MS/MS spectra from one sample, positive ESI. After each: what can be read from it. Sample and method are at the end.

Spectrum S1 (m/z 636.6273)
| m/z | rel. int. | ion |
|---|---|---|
| 99.0800 | 17 | C6H11O+ |
| 109.1006 | 13 | C8H13+ |
| 123.1161 | 17 | C9H15+ |
| 124.8431 | 10 |  |
| 172.0116 | 8 |  |
| 192.2226 | 9 |  |
| 220.8909 | 10 |  |
| 260.8800 | 9 |  |
| 262.8774 | 10 |  |
| 264.2681 | 24 | C18H34N+ |
| 267.2672 | 21 | C18H35O+ |
| 281.2475 | 27 | C18H33O2+ |
| 295.2991 | 11 | C20H39O+ |
| 296.2931 | 15 | C19H38NO+ |
| 300.3270 | 18 | C19H42NO+ |
| 309.3116 | 18 |  |
| 337.3104 | 22 | C22H41O2+ |
| 337.3459 | 28 | C23H45O+ |
| 338.3740 | 13 |  |
| 352.3906 | 35 |  |
| 356.3882 | 19 | C23H50NO+ |
| 590.6159 | 15 |  |
| 618.6581 | 100 |  |
Call: Tentative composition C41H82NO3+. Observed at 3909 s.

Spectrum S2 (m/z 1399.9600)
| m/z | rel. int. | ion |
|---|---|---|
| 106.9110 | 8 |  |
| 152.0243 | 7 |  |
| 187.8161 | 8 |  |
| 231.1729 | 8 | C16H23O+ |
| 273.0377 | 6 |  |
| 274.9688 | 100 |  |
| 276.9717 | 20 |  |
| 323.7407 | 8 |  |
| 338.0550 | 7 |  |
| 459.3169 | 7 |  |
| 467.1676 | 6 |  |
| 549.4818 | 17 |  |
| 576.5069 | 13 |  |
| 577.5089 | 21 |  |
| 584.9621 | 7 |  |
| 690.0198 | 8 |  |
| 733.9856 | 7 |  |
| 757.6992 | 9 |  |
| 844.4427 | 9 |  |
| 906.8370 | 8 |  |
| 1094.5413 | 9 |  |
| 1116.5698 | 8 |  |
| 1263.5800 | 7 |  |
| 1263.8195 | 11 |  |
| 1298.1807 | 11 |  |
| 1301.3544 | 8 |  |
Call: Tentative composition C77H141O17P2+. The call may need more than this one scan. Observed at 3910 s.

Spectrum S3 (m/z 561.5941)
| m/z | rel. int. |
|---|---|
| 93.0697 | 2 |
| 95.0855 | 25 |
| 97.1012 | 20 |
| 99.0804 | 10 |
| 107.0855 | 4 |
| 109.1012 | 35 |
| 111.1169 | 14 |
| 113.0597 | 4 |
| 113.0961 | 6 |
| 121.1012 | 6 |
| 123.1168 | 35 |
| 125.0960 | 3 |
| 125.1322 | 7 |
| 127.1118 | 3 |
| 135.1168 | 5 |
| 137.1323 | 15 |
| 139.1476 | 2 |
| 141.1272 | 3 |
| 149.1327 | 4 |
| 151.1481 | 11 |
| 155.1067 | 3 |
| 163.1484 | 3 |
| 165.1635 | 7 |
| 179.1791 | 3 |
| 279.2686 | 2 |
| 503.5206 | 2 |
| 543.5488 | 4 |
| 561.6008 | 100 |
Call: Fragments with one fitting formula: 165.1635 C12H21+, 163.1484 C12H19+, 151.1481 C11H19+, 149.1327 C11H17+, 139.1476 C10H19+, 137.1323 C10H17+, 135.1168 C10H15+, 125.1322 C9H17+, 123.1168 C9H15+, 121.1012 C9H13+, 111.1169 C8H15+, 109.1012 C8H13+, 107.0855 C8H11+, 97.1012 C7H13+, 95.0855 C7H11+, 93.0697 C7H9+. Tentative formulas, best first: C39H77O+ (90% of fragment height). Observed at 3922 s.

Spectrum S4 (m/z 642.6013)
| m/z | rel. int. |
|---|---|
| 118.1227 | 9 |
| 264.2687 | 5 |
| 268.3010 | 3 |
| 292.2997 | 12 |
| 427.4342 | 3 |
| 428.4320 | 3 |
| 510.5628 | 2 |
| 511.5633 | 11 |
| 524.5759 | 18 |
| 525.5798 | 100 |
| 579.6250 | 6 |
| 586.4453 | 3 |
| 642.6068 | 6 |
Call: Tentative composition C39H80NO5+. This scan alone may not settle the call. Observed at 3935 s.

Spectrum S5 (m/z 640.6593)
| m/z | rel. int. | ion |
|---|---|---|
| 114.0913 | 2 |  |
| 267.2682 | 5 | C18H35O+ |
| 296.3307 | 7 | C20H42N+ |
| 299.3181 | 2 |  |
| 300.3259 | 8 | C19H42NO+ |
| 312.3257 | 3 |  |
| 323.3307 | 5 | C22H43O+ |
| 324.3622 | 16 | C22H46N+ |
| 338.3782 | 3 |  |
| 352.3927 | 9 | C24H50N+ |
| 356.3889 | 8 | C23H50NO+ |
| 368.3880 | 4 | C24H50NO+ |
| 370.3678 | 95 | C23H48NO2+ |
| 380.4249 | 16 | C26H54N+ |
| 384.3839 | 7 | C24H50NO2+ |
| 394.4406 | 3 |  |
| 398.3995 | 7 | C25H52NO2+ |
| 408.4526 | 2 |  |
| 412.4146 | 2 |  |
| 426.4305 | 94 | C27H56NO2+ |
| 440.4461 | 9 | C28H58NO2+ |
| 454.4614 | 3 |  |
| 482.4924 | 2 |  |
| 606.6541 | 10 |  |
| 622.6501 | 8 | C41H84NO2+ (H2O lost) |
| 640.6609 | 100 | C41H86NO3+ (precursor) |
Call: Tentative composition C41H86NO3+. Observed at 3913 s.

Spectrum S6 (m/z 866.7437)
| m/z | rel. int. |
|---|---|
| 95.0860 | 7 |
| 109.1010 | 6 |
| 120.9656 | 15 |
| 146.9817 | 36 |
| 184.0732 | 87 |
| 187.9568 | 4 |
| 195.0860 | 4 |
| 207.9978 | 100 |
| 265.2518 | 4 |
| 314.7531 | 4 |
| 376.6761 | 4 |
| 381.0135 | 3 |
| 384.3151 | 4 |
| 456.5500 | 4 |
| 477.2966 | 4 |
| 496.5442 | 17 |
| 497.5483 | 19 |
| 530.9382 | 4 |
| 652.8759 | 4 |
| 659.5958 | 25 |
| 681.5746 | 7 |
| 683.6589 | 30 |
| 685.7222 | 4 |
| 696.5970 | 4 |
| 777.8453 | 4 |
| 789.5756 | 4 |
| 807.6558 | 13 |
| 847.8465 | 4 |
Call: Fragments with one fitting formula: 109.1010 C8H13+, 95.0860 C7H11+. Observed at 3931 s.

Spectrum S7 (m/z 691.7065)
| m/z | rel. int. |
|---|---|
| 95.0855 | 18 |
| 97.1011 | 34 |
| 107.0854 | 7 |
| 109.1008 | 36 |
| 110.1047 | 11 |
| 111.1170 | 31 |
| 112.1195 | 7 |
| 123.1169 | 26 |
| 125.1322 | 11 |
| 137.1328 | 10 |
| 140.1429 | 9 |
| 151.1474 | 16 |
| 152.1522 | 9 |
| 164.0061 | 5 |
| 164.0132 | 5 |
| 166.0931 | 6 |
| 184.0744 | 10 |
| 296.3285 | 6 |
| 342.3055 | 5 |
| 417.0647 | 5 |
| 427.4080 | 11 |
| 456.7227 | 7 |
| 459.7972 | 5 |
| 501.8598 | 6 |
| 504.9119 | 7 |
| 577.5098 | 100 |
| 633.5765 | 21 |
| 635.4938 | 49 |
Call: Fragments with one fitting formula: 140.1429 C9H18N+, 137.1328 C10H17+, 125.1322 C9H17+, 123.1169 C9H15+, 111.1170 C8H15+, 109.1008 C8H13+, 107.0854 C8H11+, 97.1011 C7H13+, 95.0855 C7H11+. Observed at 3931 s.

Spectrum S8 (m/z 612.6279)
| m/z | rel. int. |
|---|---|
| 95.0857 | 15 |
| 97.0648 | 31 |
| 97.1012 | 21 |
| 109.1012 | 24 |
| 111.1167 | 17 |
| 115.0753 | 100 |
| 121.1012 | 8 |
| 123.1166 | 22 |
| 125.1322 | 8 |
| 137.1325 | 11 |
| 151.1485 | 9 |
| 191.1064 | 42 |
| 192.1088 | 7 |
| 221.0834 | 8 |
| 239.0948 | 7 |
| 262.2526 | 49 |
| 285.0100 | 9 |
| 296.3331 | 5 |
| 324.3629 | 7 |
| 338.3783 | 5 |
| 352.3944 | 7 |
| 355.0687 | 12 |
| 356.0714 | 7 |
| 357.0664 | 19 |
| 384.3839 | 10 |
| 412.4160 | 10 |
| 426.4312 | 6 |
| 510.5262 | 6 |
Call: Fragments with one fitting formula: 151.1485 C11H19+, 137.1325 C10H17+, 125.1322 C9H17+, 123.1166 C9H15+, 121.1012 C9H13+, 111.1167 C8H15+, 109.1012 C8H13+, 97.1012 C7H13+, 95.0857 C7H11+. Tentative formulas, best first: C39H82NO3+ (87% of fragment height). Observed at 3916 s.

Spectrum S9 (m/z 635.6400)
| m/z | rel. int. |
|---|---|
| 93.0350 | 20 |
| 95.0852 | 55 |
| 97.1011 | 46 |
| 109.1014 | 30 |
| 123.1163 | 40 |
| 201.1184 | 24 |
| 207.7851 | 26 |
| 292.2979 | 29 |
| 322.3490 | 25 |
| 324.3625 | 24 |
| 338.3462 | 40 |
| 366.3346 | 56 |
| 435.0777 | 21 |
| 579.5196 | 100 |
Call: Fragments with one fitting formula: 123.1163 C9H15+, 109.1014 C8H13+, 97.1011 C7H13+, 95.0852 C7H11+. Observed at 3923 s.

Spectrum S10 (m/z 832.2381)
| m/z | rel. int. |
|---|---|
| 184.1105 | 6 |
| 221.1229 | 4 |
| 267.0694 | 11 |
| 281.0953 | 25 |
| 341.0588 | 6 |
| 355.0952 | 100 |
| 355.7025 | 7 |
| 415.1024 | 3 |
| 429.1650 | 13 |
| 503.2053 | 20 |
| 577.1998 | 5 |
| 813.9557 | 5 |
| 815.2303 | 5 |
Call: Likely siloxane background ion. This scan alone may not settle the call. Observed at 3922 s.

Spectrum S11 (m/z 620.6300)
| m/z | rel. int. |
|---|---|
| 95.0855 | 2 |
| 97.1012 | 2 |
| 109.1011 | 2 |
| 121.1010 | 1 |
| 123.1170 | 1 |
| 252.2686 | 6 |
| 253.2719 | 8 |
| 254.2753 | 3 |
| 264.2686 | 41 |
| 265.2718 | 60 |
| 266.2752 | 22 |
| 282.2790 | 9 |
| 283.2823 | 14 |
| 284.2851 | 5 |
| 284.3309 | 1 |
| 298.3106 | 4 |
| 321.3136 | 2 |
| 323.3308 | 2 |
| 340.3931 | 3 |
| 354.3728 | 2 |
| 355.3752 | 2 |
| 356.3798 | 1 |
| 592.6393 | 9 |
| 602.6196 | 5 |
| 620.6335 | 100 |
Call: Likely inorganic or metal-containing ion. This scan alone may not settle the call. Observed at 3914 s.

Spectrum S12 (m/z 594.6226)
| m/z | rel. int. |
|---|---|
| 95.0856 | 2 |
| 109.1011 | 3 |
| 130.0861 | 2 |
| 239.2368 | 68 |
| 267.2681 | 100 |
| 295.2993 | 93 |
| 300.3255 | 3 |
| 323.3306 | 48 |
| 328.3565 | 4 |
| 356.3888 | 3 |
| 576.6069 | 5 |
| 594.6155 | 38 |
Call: Likely inorganic or metal-containing ion. This scan alone may not settle the call. Observed at 3933 s.

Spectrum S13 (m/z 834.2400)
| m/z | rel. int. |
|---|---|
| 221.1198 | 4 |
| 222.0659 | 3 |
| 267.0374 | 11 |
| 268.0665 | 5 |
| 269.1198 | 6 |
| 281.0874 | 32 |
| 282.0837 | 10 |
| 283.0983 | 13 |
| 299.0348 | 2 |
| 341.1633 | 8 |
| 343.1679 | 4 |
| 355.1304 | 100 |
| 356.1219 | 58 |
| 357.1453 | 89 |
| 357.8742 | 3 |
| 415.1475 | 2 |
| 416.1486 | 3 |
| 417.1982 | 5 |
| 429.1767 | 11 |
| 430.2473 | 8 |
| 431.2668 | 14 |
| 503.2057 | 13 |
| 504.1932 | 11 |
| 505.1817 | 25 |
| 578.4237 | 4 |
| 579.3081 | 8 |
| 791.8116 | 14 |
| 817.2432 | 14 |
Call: Likely siloxane background ion. This scan alone may not settle the call. Observed at 3925 s.

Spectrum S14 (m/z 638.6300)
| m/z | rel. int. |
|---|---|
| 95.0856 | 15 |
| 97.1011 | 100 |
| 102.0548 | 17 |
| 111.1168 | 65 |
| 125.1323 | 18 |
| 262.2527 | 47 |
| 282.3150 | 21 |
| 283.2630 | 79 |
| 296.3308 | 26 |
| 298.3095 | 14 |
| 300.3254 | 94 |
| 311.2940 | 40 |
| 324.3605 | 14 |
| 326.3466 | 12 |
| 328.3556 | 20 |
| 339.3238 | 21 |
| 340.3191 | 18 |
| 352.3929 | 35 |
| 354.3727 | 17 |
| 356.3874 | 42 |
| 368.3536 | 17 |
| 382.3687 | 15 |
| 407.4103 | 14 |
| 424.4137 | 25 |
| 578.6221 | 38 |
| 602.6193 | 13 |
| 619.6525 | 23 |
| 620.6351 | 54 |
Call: Fragments with one fitting formula: 125.1323 C9H17+, 111.1168 C8H15+, 102.0548 C4H8NO2+, 97.1011 C7H13+, 95.0856 C7H11+. Observed at 3920 s.

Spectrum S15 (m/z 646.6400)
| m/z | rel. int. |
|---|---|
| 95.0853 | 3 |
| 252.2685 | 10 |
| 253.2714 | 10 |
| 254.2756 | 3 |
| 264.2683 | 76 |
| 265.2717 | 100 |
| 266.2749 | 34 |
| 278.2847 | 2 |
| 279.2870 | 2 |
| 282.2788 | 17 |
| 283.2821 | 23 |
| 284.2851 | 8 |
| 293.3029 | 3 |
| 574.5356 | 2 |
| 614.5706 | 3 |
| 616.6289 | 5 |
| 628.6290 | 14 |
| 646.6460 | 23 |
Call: Tentative composition C43H82NO2+. The selected precursor is its M+2 isotope peak. Observed at 3911 s.

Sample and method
Sample origin: Homo sapiens
Mass spectrometer: LTQ Orbitrap Velos
Study design: Lipidomics of primary human airway epithelial cells infected with icMERS-CoV or mock-infected, sampled over a 0-48 h time course. The study asks how the host lipid profile changes during coronavirus infection.
Material: primary human airway epithelial cells
Method: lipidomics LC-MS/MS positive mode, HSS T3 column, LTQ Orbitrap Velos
Treatment: mock infection
Time: 36 h
Data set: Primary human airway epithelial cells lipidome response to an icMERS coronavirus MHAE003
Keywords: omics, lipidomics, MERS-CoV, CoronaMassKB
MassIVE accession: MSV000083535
